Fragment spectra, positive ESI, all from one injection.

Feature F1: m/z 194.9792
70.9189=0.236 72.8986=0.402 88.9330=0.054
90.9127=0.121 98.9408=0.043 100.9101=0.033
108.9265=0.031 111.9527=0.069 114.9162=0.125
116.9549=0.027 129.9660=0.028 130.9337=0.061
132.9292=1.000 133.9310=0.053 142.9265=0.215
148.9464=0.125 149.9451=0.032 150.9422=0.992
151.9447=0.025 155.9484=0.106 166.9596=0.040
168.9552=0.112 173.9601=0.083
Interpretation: Likely inorganic or metal-containing ion. Retention time: 582 s.

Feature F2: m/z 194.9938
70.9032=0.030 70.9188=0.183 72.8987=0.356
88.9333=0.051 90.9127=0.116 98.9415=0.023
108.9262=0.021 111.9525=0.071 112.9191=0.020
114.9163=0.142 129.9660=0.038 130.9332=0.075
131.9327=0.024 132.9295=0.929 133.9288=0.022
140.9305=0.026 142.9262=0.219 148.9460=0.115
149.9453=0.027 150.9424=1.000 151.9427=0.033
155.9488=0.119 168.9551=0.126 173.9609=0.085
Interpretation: Likely inorganic or metal-containing ion. Retention time: 575 s.

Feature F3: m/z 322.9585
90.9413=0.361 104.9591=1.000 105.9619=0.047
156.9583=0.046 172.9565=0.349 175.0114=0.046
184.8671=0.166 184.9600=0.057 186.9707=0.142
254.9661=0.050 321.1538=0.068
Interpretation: Likely inorganic or metal-containing ion. Retention time: 489 s.

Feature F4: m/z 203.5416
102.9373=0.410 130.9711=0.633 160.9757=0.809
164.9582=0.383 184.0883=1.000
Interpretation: Likely inorganic or metal-containing ion. Retention time: 271 s.

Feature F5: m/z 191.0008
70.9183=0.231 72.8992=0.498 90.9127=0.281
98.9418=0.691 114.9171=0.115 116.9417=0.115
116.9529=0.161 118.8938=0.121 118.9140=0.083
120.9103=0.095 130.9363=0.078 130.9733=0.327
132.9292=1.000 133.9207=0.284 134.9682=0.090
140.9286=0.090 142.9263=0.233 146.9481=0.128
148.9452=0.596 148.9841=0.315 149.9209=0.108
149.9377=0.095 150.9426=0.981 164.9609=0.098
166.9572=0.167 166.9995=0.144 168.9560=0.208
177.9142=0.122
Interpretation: Likely inorganic or metal-containing ion. Retention time: 580 s.

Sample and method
MS platform: impact HD
Study design: Paenibacillus cultures were grown in nutrient broth or BHI medium supplemented with coffee extracts or other additives (S1, S2) at several doses. Cultures were sampled at 48 h and 96 h to see how additives change the metabolome.
Sample: run type: pooled QC
Project: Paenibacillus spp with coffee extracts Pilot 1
